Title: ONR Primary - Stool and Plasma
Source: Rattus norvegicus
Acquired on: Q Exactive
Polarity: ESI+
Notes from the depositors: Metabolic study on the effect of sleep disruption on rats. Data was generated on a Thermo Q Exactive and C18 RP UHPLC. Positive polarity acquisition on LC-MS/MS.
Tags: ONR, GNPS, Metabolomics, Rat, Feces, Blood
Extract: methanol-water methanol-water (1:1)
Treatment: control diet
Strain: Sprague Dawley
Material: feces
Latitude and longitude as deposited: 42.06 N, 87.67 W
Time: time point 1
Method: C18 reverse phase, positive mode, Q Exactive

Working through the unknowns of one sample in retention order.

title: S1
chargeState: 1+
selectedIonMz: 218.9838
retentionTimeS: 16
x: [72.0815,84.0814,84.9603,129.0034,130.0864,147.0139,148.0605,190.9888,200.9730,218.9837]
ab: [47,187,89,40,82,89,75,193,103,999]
Likely inorganic or metal-containing ion. This scan alone may not settle the call.

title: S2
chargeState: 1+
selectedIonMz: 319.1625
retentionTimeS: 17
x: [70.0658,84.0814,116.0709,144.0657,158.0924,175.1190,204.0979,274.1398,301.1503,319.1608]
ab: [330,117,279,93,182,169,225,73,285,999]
Ion C12H23N4O6+, likely [M+H]+ of C12H22N4O6; structure open.
Fragment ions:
70.0658 = C4H8N+
84.0814 = C5H10N+
116.0709 = C5H10NO2+
144.0657 = C6H10NO3+ loss of C6H13N3O3
158.0924 = C6H12N3O2+ loss of C6H11NO4
175.1190 = C6H15N4O2+ loss of C6H8O4
204.0979 = C7H14N3O4+ loss of C5H9NO2
274.1398 = C11H20N3O5+ loss of CH3NO
301.1503 = C12H21N4O5+ loss of H2O
319.1608 = precursor

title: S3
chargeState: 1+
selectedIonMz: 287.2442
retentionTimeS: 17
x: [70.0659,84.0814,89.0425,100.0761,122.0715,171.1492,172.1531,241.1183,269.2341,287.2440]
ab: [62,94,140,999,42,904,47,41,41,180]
[M+H]+ of C14H30N4O2, probably N1,N12-Diacetylspermine, CC(=O)NCCCNCCCCNCCCNC(C)=O. Class: Carboximidic acids and derivatives.
Ranked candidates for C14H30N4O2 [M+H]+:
N1,N12-Diacetylspermine, CC(=O)NCCCNCCCCNCCCNC(C)=O, p=0.72
something else, p=0.28
Fragment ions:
70.0659 = C4H8N+
84.0814 = C5H10N+
100.0761 = C5H10NO+ (piece *CCCNC(C)=O)
122.0715 = C6H8N3+ loss of C8H23NO2
171.1492 = C9H19N2O+ (piece *CCCCNCCCNC(C)=O)
269.2341 = C14H29N4O+ loss of H2O
287.2440 = precursor

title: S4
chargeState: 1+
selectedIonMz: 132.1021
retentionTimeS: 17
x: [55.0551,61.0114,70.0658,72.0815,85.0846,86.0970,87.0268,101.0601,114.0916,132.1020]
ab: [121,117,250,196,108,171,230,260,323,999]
Ion C6H14NO2+, likely [M+H]+ of C6H13NO2; structure open.
Fragment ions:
55.0551 = C4H7+ loss of C2H7NO2
70.0658 = C4H8N+ loss of C2H6O2
72.0815 = C4H10N+ loss of C2H4O2
86.0970 = C5H12N+ loss of CH2O2
101.0601 = C5H9O2+ loss of CH5N
114.0916 = C6H12NO+ loss of H2O
132.1020 = precursor

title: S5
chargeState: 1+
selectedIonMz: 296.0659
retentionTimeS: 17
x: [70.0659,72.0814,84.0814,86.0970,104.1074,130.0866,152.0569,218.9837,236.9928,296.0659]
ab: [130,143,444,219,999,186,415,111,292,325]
[M+K]+ of C8H20NO6P, probably Glycero-3-phosphocholine, C[N+](C)(C)CCOP(=O)([O-])OCC(O)CO. Another ion of the same compound would help confirm this.
Fragment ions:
70.0659 = C4H8N+
72.0814 = C4H10N+
84.0814 = C5H10N+
86.0970 = C5H12N+
104.1074 = C5H14NO+ choline
130.0866 = C6H12NO2+ loss of C2H8KO4P
236.9928 = C5H11KO6P+ (piece *CCOP(=O)([O-])OCC(O)CO)
296.0659 = precursor

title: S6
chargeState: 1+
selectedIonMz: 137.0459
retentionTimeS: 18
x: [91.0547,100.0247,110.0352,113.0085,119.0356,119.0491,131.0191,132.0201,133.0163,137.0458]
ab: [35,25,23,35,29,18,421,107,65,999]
Ion C5H5N4O+, likely [M+H]+ of C5H4N4O; structure open.

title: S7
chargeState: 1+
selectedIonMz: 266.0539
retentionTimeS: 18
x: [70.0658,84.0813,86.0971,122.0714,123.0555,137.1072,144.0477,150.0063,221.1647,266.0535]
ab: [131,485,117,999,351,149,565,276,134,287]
Tentatively Deoxycytidine, N=c1ccn(C2CC(O)C(CO)O2)c(O)n1 (C9H13N3O4, [M+K]+).
Ranked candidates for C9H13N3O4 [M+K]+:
Deoxycytidine, N=c1ccn(C2CC(O)C(CO)O2)c(O)n1, p=0.59
something else, p=0.41
Fragment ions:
70.0658 = C4H8N+ loss of C5H5KN2O4
84.0813 = C5H10N+ loss of C4H3KN2O4
86.0971 = C5H12N+ loss of C4HKN2O4
122.0714 = C6H8N3+ loss of C3H5KO4
123.0555 = C6H7N2O+ loss of C3H6KNO3
137.1072 = C8H13N2+ loss of CKNO4
150.0063 = C4H5KN3O+ loss of C5H8O3
266.0535 = precursor

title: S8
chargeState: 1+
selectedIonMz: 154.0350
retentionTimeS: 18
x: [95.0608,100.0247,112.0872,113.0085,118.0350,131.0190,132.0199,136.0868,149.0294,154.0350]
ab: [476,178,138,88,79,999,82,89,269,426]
No formula scored well. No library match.

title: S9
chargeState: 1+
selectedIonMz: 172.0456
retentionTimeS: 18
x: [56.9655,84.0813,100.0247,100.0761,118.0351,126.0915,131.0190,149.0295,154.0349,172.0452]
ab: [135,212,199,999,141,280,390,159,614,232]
Mass differences fit H2O to 154.0349. No formula scored well. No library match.

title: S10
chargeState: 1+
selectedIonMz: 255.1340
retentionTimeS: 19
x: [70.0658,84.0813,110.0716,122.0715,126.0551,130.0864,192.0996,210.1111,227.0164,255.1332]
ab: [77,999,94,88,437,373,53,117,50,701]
Ion C12H19N2O4+, likely [M+H]+ of C12H18N2O4; structure open.
Ranked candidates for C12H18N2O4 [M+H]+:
Pyridosine, Cc1cc(=O)c(O)cn1CCCCC(N)C(=O)O, p=0.08
Furosine, NC(CCCCNCC(=O)c1ccco1)C(=O)O, p=0.06
something else, p=0.86
Fragment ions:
70.0658 = C4H8N+ loss of C8H11NO4
84.0813 = C5H10N+ loss of C7H9NO4
126.0551 = C6H8NO2+ loss of C6H11NO2
130.0864 = C6H12NO2+ loss of C6H7NO2
255.1332 = precursor

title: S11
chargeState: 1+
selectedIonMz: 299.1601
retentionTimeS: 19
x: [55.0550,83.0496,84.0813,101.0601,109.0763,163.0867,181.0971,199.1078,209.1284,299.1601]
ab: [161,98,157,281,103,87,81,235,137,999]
Small ions: 109.0763 C6H9N2+, 101.0601 C5H9O2+, 84.0813 C5H10N+, 83.0496 C5H7O+. No formula scored well. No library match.

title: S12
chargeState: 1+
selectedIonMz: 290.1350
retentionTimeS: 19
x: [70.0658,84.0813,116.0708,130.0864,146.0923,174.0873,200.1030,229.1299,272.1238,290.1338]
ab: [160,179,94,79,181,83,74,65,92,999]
Tentative composition C11H20N3O6+. This scan alone may not settle the call.
Fragment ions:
70.0658 = C4H8N+
84.0813 = C5H10N+
116.0708 = C5H10NO2+ loss of C6H10N2O4
130.0864 = C6H12NO2+ loss of C5H8N2O4
146.0923 = C5H12N3O2+ loss of C6H8O4
174.0873 = C6H12N3O3+ loss of C5H8O3
200.1030 = C8H14N3O3+ loss of C3H6O3
272.1238 = C11H18N3O5+ loss of H2O
290.1338 = precursor

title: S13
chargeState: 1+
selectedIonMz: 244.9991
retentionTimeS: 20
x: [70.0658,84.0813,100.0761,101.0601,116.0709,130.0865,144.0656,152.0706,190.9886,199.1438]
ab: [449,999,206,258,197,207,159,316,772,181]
No formula scored well. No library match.

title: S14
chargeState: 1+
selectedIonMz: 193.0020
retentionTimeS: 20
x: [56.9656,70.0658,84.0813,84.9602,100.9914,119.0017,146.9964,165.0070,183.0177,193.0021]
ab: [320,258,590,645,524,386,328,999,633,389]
Probably not a sample metabolite as such: calcium adduct ion, CaC4H9O6+.

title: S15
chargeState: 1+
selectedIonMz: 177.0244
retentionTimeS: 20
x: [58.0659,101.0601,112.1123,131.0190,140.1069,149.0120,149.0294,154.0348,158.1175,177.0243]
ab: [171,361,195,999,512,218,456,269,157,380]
Mass differences fit CO to 149.0294, CH2O2 to 131.0190. No formula scored well. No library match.

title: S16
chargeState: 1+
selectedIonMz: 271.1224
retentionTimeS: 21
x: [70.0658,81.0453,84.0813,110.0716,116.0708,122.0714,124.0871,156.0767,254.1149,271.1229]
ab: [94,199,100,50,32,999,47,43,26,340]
Small ions: 122.0714 C6H8N3+, 84.0813 C5H10N+, 81.0453 C4H5N2+, 70.0658 C4H8N+. Formula candidates: C11H19N4O2S+ (81% of fragment height). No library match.

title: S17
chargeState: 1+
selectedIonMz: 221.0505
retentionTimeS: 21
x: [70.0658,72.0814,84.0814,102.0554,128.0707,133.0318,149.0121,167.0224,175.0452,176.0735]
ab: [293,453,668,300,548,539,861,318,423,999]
Mass differences fit CH2O2 to 175.0452. No formula scored well. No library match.

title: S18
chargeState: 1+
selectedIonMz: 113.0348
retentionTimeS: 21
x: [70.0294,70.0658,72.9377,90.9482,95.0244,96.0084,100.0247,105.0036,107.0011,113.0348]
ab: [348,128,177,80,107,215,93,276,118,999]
Tentatively Uracil, O=c1cc[nH]c(=O)[nH]1 (C4H4N2O2, [M+H]+).

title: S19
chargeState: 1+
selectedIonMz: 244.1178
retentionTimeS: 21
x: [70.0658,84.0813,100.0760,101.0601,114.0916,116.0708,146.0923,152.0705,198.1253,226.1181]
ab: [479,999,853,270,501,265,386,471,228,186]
Formula candidates: C11H18NO5+ (75% of fragment height). Top candidate: [M+H]+ of C11H17NO5. Assuming C11H18NO5+: peaks explained: 152.0705 C8H10NO2+, 116.0708 C5H10NO2+, 114.0916 C6H12NO+, 101.0601 C5H9O2+, 100.0760 C5H10NO+, 84.0813 C5H10N+, 70.0658 C4H8N+. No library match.

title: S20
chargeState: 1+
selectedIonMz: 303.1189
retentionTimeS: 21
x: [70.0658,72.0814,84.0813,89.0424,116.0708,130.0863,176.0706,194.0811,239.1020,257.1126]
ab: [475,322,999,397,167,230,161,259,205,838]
Ion C12H19N2O7+, likely [M+H]+ of C12H18N2O7; structure open.
Fragment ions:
70.0658 = C4H8N+
72.0814 = C4H10N+
84.0813 = C5H10N+
116.0708 = C5H10NO2+ loss of C7H9NO5
130.0863 = C6H12NO2+ loss of C6H7NO5
176.0706 = C10H10NO2+ loss of C2H9NO5
194.0811 = C10H12NO3+ loss of C2H7NO4

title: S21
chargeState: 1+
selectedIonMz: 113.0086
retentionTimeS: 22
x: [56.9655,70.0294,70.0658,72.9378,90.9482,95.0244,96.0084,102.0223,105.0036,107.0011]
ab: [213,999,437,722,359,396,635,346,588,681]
No formula scored well. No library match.

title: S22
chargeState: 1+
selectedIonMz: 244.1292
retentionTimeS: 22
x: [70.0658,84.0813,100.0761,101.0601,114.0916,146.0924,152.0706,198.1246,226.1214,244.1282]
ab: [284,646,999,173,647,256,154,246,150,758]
Composition C10H18N3O4+; not identified further. Class: Carboxylic acids and derivatives. This scan alone may not settle the call.
Fragment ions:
70.0658 = C4H8N+ loss of C6H10N2O4
84.0813 = C5H10N+ loss of C5H8N2O4
100.0761 = C5H10NO+ loss of C5H8N2O3
101.0601 = C5H9O2+ loss of C5H9N3O2
114.0916 = C6H12NO+ loss of C4H6N2O3
146.0924 = C5H12N3O2+ loss of C5H6O2
152.0706 = C8H10NO2+ loss of C2H8N2O2
198.1246 = C9H16N3O2+ loss of CH2O2
244.1282 = precursor

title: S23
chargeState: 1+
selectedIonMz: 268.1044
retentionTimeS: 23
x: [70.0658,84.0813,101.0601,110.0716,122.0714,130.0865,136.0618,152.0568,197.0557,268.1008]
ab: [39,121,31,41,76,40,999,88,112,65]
Tentatively Adenosine, Nc1ncnc2c1ncn2C1OC(CO)C(O)C1O (C10H13N5O4, [M+H]+).
Ranked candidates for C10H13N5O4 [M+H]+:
Adenosine, Nc1ncnc2c1ncn2C1OC(CO)C(O)C1O, p=0.69
something else, p=0.31
Fragment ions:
84.0813 = C5H10N+ loss of C5H4N4O4
110.0716 = C5H8N3+ loss of C5H6N2O4
122.0714 = C6H8N3+ loss of C4H6N2O4
130.0865 = C6H12NO2+ loss of C4H2N4O2
136.0618 = C5H6N5+ loss of C5H8O4
152.0568 = C5H6N5O+ loss of C5H8O3
197.0557 = C8H9N2O4+ loss of C2H5N3

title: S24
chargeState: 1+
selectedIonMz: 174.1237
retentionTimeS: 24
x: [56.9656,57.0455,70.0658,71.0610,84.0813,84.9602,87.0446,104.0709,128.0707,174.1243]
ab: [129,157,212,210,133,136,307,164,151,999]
Ion C7H16N3O2+, likely [M+H]+ of C7H15N3O2; structure open. Class: Carboxylic acids and derivatives.
Ranked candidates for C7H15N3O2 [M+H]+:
CN=C(NC)NCCCC(=O)O (in silico), p=0.21
something else, p=0.79
Fragment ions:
57.0455 = C2H5N2+ loss of C5H11NO2
70.0658 = C4H8N+ loss of C3H8N2O2
71.0610 = C3H7N2+ loss of C4H9NO2
84.0813 = C5H10N+ loss of C2H6N2O2
87.0446 = C4H7O2+ loss of C3H9N3
104.0709 = C4H10NO2+ loss of C3H6N2
128.0707 = C6H10NO2+ loss of CH6N2
174.1243 = precursor

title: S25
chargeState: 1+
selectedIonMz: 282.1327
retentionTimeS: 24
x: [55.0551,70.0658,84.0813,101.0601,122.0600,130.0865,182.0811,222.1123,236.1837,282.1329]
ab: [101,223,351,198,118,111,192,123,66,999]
Tentative composition C14H20NO5+. This scan alone may not settle the call.
Fragment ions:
55.0551 = C4H7+
70.0658 = C4H8N+
84.0813 = C5H10N+ loss of C9H10O5
101.0601 = C5H9O2+ loss of C9H11NO3
122.0600 = C7H8NO+ loss of C7H12O4
130.0865 = C6H12NO2+ loss of C8H8O3
182.0811 = C9H12NO3+ loss of C5H8O2
222.1123 = C12H16NO3+ loss of C2H4O2
282.1329 = precursor

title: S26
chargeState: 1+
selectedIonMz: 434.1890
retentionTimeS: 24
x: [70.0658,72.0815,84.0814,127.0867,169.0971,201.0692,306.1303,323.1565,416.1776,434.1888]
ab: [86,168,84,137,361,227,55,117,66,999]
Ion C17H32N5O4S2+, likely [M+H]+ of C17H31N5O4S2; structure open.
Fragment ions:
70.0658 = C4H8N+
72.0815 = C4H10N+
84.0814 = C5H10N+
127.0867 = C6H11N2O+
169.0971 = C8H13N2O2+
201.0692 = C8H13N2O2S+
306.1303 = C12H24N3O2S2+ loss of C5H8N2O2
323.1565 = C12H27N4O2S2+ loss of C5H5NO2
416.1776 = C17H30N5O3S2+ loss of H2O
434.1888 = precursor

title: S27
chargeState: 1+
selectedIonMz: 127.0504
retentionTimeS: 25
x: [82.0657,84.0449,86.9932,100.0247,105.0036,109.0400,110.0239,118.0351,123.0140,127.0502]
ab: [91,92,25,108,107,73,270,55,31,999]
Tentatively Thymine, Cc1cnc(O)nc1O (C5H6N2O2, [M+H]+).
Ranked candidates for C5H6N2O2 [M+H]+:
Thymine, Cc1cnc(O)nc1O, p=0.59
5-methyl-1,2-dihydropyridazine-3,4-dione, Cc1c[nH][nH]c(=O)c1=O, p=0.11
6-hydroxy-5-methyl-1H-pyrazin-2-one, Cc1ncc(=O)[nH]c1O, p=0.03
something else, p=0.27
Fragment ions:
84.0449 = C4H6NO+ loss of HNCO
109.0400 = C5H5N2O+ loss of H2O
110.0239 = C5H4NO2+ loss of NH3
127.0502 = precursor

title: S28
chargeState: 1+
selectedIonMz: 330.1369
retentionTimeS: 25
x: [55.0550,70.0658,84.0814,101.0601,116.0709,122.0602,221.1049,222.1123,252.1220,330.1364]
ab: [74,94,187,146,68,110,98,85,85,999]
Small ions: 122.0602 C7H8NO+, 116.0709 C5H10NO2+, 101.0601 C5H9O2+, 84.0814 C5H10N+, 70.0658 C4H8N+. Formula candidates: C15H24NO5S+ (85% of fragment height). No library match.

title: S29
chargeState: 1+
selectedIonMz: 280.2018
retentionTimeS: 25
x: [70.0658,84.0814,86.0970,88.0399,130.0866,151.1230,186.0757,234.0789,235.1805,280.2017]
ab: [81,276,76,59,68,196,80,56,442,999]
Tentative composition C15H26N3O2+.
Fragment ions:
70.0658 = C4H8N+
84.0814 = C5H10N+ loss of C10H16N2O2
86.0970 = C5H12N+ loss of C10H14N2O2
88.0399 = C3H6NO2+ loss of C12H20N2
130.0866 = C6H12NO2+ loss of C9H14N2
151.1230 = C9H15N2+ loss of C6H11NO2
235.1805 = C14H23N2O+ loss of CH3NO
280.2017 = precursor

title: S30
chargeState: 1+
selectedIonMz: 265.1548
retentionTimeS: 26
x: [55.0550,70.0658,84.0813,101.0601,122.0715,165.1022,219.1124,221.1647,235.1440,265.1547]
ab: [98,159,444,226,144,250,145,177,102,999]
Tentative composition C14H21N2O3+. This scan alone may not settle the call.
Fragment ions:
55.0550 = C4H7+
70.0658 = C4H8N+ loss of C10H13NO3
84.0813 = C5H10N+ loss of C9H11NO3
101.0601 = C5H9O2+ loss of C9H12N2O
165.1022 = C9H13N2O+ loss of C5H8O2
219.1124 = C12H15N2O2+ loss of C2H6O
221.1647 = C13H21N2O+ loss of CO2
235.1440 = C13H19N2O2+ loss of CH2O
265.1547 = precursor
